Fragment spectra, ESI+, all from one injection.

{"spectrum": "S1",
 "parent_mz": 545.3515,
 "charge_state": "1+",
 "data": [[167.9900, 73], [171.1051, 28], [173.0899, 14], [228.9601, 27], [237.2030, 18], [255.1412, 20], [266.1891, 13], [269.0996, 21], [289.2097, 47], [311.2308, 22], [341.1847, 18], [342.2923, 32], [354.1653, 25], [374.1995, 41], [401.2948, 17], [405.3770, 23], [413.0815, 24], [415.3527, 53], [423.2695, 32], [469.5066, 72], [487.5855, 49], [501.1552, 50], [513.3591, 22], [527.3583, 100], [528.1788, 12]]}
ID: Best ion formula, uncertain: C31H50N2O4P+. Another ion of the same compound would help confirm this. Observed at 5.8 min.

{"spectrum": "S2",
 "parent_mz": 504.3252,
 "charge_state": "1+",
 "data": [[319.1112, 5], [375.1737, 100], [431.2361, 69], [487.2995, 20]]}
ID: Best ion formula, uncertain: C29H47NO4P+. Estimated probability 0.59. Observed at 5.8 min.
Candidates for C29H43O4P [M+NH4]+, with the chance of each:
- CC(C)(C)c1cc2c(c(C(C)(C)C)c1)OP(=O)(O)Oc1c(cc(C(C)(C)C)cc1C(C)(C)C)C2, p=47%
- something else, p=53%
Peak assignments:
- 319.1112: C17H20O4P+ (C12H27N lost)
- 375.1737: C21H28O4P+ (C8H19N lost)
- 431.2361: C25H36O4P+ (C4H11N lost)
- 487.2995: C29H44O4P+ (NH3 lost)

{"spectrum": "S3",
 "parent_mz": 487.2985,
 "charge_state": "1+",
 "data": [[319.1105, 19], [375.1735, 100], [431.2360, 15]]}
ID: [M+H]+ of C29H43O4P; best candidate, uncertain: CC(C)(C)c1cc2c(c(C(C)(C)C)c1)OP(=O)(O)Oc1c(cc(C(C)(C)C)cc1C(C)(C)C)C2. Likely class: Organic phosphoric acids and derivatives. Estimated probability 0.54. Observed at 5.8 min.
Candidates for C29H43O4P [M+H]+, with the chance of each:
- CC(C)(C)c1cc2c(c(C(C)(C)C)c1)OP(=O)(O)Oc1c(cc(C(C)(C)C)cc1C(C)(C)C)C2, p=54%
- CC(C)(C)c1ccc2c(C(C)(C)C)c1Cc1c(C(C)(C)C)ccc(c1C(C)(C)C)OP(=O)(O)O2, p=4%
- COP1(=O)Oc2c(cc(C(C)(C)C)cc2C(C)(C)C)-c2cc(C(C)(C)C)cc(C(C)(C)C)c2O1, p=4%
- CC(C)(C)c1cc2c(c(C(C)(C)C)c1)Cc1c(cc(C(C)(C)C)cc1C(C)(C)C)OP(=O)(O)O2, p=4%
- something else, p=34%
Peak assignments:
- 319.1105: C17H20O4P+ (C12H24 lost)
- 375.1735: C21H28O4P+ (C8H16 lost)
- 431.2360: C25H36O4P+ (C4H8 lost)

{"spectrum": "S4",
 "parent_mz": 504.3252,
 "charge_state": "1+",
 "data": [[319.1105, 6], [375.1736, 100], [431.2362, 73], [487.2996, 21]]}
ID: Best ion formula, uncertain: C29H47NO4P+. Estimated probability 0.59. Observed at 5.9 min.
Candidates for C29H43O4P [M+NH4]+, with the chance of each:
- CC(C)(C)c1cc2c(c(C(C)(C)C)c1)OP(=O)(O)Oc1c(cc(C(C)(C)C)cc1C(C)(C)C)C2, p=47%
- something else, p=53%
Peak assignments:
- 319.1105: C17H20O4P+ (C12H27N lost)
- 375.1736: C21H28O4P+ (C8H19N lost)
- 431.2362: C25H36O4P+ (C4H11N lost)
- 487.2996: C29H44O4P+ (NH3 lost)

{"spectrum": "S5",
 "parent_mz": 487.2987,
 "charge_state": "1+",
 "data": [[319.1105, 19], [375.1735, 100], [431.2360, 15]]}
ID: [M+H]+ of C29H43O4P; best candidate, uncertain: CC(C)(C)c1cc2c(c(C(C)(C)C)c1)OP(=O)(O)Oc1c(cc(C(C)(C)C)cc1C(C)(C)C)C2. Likely class: Organic phosphoric acids and derivatives. Estimated probability 0.54. Observed at 6.0 min.
Candidates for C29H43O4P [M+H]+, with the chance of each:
- CC(C)(C)c1cc2c(c(C(C)(C)C)c1)OP(=O)(O)Oc1c(cc(C(C)(C)C)cc1C(C)(C)C)C2, p=54%
- CC(C)(C)c1ccc2c(C(C)(C)C)c1Cc1c(C(C)(C)C)ccc(c1C(C)(C)C)OP(=O)(O)O2, p=4%
- COP1(=O)Oc2c(cc(C(C)(C)C)cc2C(C)(C)C)-c2cc(C(C)(C)C)cc(C(C)(C)C)c2O1, p=4%
- CC(C)(C)c1cc2c(c(C(C)(C)C)c1)Cc1c(cc(C(C)(C)C)cc1C(C)(C)C)OP(=O)(O)O2, p=4%
- something else, p=34%
Peak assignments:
- 319.1105: C17H20O4P+ (C12H24 lost)
- 375.1735: C21H28O4P+ (C8H16 lost)
- 431.2360: C25H36O4P+ (C4H8 lost)

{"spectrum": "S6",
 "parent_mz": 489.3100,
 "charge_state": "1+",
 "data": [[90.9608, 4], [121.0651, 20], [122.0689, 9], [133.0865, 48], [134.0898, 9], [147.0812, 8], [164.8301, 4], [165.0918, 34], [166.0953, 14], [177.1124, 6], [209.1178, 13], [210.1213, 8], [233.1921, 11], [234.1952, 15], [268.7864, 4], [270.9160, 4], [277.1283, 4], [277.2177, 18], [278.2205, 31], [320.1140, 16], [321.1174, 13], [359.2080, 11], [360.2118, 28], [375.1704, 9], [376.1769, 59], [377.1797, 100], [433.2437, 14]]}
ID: Low-mass fragments fit 165.0918 C10H13O2+, 133.0865 C6H13O3+, 121.0651 C8H9O+. No confident formula. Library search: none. Observed at 6.0 min.

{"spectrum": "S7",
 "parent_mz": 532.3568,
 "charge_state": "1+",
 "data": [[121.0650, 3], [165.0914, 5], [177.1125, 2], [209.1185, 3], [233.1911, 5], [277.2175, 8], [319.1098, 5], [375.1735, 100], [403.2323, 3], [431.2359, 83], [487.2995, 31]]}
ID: Losses from the precursor: C2H7N to 487.2995. Candidate ion formulas, none certain: C31H51NO4P+ 0.37. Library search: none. Observed at 6.0 min.

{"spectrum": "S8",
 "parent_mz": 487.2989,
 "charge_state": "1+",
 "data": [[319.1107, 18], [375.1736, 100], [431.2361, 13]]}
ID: [M+H]+ of C29H43O4P; best candidate, uncertain: CC(C)(C)c1cc2c(c(C(C)(C)C)c1)OP(=O)(O)Oc1c(cc(C(C)(C)C)cc1C(C)(C)C)C2. Likely class: Organic phosphoric acids and derivatives. Estimated probability 0.54. Observed at 6.1 min.
Candidates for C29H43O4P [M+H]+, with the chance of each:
- CC(C)(C)c1cc2c(c(C(C)(C)C)c1)OP(=O)(O)Oc1c(cc(C(C)(C)C)cc1C(C)(C)C)C2, p=54%
- CC(C)(C)c1ccc2c(C(C)(C)C)c1Cc1c(C(C)(C)C)ccc(c1C(C)(C)C)OP(=O)(O)O2, p=4%
- COP1(=O)Oc2c(cc(C(C)(C)C)cc2C(C)(C)C)-c2cc(C(C)(C)C)cc(C(C)(C)C)c2O1, p=4%
- CC(C)(C)c1cc2c(c(C(C)(C)C)c1)Cc1c(cc(C(C)(C)C)cc1C(C)(C)C)OP(=O)(O)O2, p=4%
- something else, p=34%
Peak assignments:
- 319.1107: C17H20O4P+ (C12H24 lost)
- 375.1736: C21H28O4P+ (C8H16 lost)
- 431.2361: C25H36O4P+ (C4H8 lost)

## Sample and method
Mass spectrometer: LTQ Velos ETD
Preparation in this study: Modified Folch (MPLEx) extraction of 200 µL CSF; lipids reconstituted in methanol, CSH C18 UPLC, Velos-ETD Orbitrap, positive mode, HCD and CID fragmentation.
Method: lipidomics LC-MS/MS positive mode
Run type: pooled QC
Project: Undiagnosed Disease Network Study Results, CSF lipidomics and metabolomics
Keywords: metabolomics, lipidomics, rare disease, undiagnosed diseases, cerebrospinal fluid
